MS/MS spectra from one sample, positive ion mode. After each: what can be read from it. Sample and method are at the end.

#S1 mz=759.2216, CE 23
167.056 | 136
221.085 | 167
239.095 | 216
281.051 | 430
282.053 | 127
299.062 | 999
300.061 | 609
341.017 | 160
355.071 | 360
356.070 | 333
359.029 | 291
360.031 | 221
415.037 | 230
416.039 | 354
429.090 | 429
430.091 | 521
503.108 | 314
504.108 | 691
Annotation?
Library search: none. No formula scored well. Retention 145 s.

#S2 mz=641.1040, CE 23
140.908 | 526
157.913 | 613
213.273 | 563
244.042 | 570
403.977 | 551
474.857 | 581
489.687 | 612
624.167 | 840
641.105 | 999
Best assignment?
Likely inorganic or metal-containing ion. Retention 164 s.

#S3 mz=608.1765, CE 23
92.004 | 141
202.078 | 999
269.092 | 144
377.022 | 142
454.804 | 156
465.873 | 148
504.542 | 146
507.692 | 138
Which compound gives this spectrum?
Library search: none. No formula scored well. Retention 170 s.

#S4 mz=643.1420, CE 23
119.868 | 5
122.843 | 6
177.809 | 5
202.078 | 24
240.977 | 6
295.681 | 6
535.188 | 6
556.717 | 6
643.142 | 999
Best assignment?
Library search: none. No formula scored well. Retention 173 s.

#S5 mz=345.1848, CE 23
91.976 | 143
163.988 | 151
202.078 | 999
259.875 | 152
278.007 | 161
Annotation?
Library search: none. Tentative formulas, best first: C24H25O2+ 0.52. Retention 175 s.

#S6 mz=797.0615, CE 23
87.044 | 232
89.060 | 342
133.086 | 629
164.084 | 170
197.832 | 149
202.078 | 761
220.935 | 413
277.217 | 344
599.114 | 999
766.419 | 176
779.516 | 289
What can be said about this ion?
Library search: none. No formula scored well. The spectrum may be mixed. Retention 181 s.

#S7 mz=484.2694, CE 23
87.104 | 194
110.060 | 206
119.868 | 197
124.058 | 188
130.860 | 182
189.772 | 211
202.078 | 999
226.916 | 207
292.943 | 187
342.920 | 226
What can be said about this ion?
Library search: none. Tentative formulas, best first: C28H38NO6+ 0.17. Retention 228 s.

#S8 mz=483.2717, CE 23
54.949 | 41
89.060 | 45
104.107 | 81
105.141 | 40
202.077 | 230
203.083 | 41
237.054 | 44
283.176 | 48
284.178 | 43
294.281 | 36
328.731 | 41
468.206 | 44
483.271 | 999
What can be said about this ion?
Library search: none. No formula scored well. Retention 300 s.

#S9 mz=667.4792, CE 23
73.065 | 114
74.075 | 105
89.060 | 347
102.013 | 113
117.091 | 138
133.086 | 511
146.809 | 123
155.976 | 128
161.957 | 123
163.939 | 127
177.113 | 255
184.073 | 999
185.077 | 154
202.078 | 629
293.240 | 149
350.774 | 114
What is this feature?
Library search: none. No formula scored well. The spectrum may be mixed. Retention 303 s.

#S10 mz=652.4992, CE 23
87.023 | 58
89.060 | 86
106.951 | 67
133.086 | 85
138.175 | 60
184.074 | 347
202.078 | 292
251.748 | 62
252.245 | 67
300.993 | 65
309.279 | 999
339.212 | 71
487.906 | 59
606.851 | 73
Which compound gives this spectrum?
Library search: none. No formula scored well. Retention 319 s.

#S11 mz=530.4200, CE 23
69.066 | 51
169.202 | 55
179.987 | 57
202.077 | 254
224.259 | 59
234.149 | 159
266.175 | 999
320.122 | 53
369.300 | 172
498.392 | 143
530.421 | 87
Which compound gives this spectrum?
C33H56NO4+; most likely C33H55NO4 as [M+H]+. No structure assigned. The spectrum may be mixed. Retention 335 s.
Assigned peaks: 202.077 = C16H10+•; 234.149 = C14H20NO2+; 266.175 = C15H24NO3+; 369.300 = C22H41O4+ loss of C11H15N; 530.421 = C33H56NO4+ precursor

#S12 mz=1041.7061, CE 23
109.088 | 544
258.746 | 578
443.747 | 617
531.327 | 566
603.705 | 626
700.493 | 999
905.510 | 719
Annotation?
Ion formula C52H101N2O18+; adduct and structure open. This ion alone may not settle the call. Retention 384 s.

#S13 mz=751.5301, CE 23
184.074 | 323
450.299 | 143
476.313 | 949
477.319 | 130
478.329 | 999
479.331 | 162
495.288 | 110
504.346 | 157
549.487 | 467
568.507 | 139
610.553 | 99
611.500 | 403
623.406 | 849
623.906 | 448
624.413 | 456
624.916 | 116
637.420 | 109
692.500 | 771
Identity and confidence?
Likely multiply charged ion. This ion alone may not settle the call. Retention 422 s.

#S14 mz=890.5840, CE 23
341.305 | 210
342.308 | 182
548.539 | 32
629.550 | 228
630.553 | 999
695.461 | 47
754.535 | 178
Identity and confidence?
Ion formula C47H86O13P+; adduct and structure open. The selected precursor is its M+1 isotope peak. Retention 424 s.

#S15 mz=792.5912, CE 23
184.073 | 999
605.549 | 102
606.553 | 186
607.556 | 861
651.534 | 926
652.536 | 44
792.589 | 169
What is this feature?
Probably PC O-38:6, C46H82NO7P, as [M+H]+. A better scan would help confirm this. The spectrum may be mixed. Retention 439 s.
Assigned peaks: 184.073 = C5H15NO4P+; 605.549 = C39H73O4+ loss of C7H10NO3P; 792.589 = C46H83NO7P+ precursor

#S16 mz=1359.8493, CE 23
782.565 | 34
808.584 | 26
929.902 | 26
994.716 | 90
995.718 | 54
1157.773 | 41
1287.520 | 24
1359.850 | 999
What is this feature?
[M+Na]+ of C68H124N2O23; a weak lead is GA1 d18:1/24:1, CCCCCCCCC=CCCCCCCCCCCCCCC(=O)NC(COC1OC(CO)C(OC2OC(CO)C(OC3OC(CO)C(O)C(OC4OC(CO)C(O)C(O)C4O)C3NC(C)=O)C(O)C2O)C(O)C1O)C(O)C=CCCCCCCCCCCCCC or something close to it. This ion alone may not settle the call. Retention 453 s.
Assigned peaks: 995.718 = C58H100NaO11+; 1359.850 = C68H124N2NaO23+ precursor

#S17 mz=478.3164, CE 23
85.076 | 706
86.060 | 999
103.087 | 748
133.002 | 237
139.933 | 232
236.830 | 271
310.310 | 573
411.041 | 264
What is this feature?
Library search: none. No formula scored well. The spectrum may be mixed. Retention 518 s.

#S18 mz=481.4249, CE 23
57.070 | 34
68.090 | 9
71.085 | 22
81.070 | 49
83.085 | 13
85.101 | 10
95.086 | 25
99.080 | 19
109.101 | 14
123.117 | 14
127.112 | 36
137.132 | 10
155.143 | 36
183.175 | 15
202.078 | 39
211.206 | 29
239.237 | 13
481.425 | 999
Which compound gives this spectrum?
Tentative composition C30H57O4+. Retention 564 s.
Assigned peaks: 57.070 = C4H9+; 71.085 = C5H11+; 81.070 = C6H9+; 83.085 = C6H11+; 85.101 = C6H13+; 95.086 = C7H11+; 99.080 = C6H11O+; 109.101 = C8H13+; 123.117 = C9H15+; 127.112 = C8H15O+; 137.132 = C10H17+; 155.143 = C10H19O+; 183.175 = C12H23O+; 211.206 = C14H27O+; 239.237 = C16H31O+; 481.425 = C30H57O4+ precursor

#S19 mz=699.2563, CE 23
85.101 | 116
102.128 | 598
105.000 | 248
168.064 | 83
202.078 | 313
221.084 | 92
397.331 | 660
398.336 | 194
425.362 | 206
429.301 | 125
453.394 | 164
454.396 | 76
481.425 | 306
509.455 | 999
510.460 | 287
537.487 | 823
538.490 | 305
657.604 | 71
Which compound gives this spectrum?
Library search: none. No formula scored well. The spectrum may be mixed. Retention 582 s.

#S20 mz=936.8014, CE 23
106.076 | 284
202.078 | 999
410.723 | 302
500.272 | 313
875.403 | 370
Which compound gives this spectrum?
Tentative composition C60H106NO6+. Retention 676 s.

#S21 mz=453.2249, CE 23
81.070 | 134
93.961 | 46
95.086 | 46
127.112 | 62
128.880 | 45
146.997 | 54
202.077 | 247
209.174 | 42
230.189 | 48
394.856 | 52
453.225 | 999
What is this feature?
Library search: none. No formula scored well. The spectrum may be mixed. Retention 676 s.

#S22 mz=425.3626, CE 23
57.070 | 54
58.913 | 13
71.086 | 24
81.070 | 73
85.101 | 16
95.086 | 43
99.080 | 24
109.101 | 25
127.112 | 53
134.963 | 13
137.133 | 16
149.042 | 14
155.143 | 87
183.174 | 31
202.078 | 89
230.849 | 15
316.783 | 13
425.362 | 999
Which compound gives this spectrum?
Ion formula C26H49O4+; adduct and structure open. Possibly formed in the source. Retention 685 s.
Assigned peaks: 57.070 = C4H9+; 71.086 = C5H11+; 81.070 = C6H9+; 85.101 = C6H13+; 95.086 = C7H11+; 99.080 = C6H11O+; 109.101 = C8H13+; 127.112 = C8H15O+; 137.133 = C10H17+; 155.143 = C10H19O+; 183.174 = C12H23O+; 425.362 = C26H49O4+ precursor

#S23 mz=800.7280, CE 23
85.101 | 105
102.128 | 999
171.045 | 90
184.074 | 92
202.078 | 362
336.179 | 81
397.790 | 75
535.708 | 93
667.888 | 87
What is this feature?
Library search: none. No formula scored well. Retention 717 s.

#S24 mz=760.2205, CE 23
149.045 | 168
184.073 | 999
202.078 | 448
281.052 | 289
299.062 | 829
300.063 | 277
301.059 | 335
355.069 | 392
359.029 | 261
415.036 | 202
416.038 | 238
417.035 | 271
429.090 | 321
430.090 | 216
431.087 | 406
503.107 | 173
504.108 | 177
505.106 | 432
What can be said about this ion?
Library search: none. No formula scored well. Retention 721 s.

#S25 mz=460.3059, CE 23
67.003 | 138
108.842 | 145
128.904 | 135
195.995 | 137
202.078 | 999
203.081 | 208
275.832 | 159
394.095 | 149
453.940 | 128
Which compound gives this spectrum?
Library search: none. Tentative formulas, best first: C27H42NO5+ 0.18. Retention 791 s.

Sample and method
Sample origin: Homo sapiens
Instrument: Thermo Orbitrap Exploris 240
This injection: treatment: HCMV infection (TB40/E-GFP); strain: HFF-hTERT fibroblasts; material: cultured fibroblast cells; time: 48 hours post infection; chromatography: Reversed phase; Phenomenex Kinetex C18 (100 x 2.1mm,2.6um)
Dataset: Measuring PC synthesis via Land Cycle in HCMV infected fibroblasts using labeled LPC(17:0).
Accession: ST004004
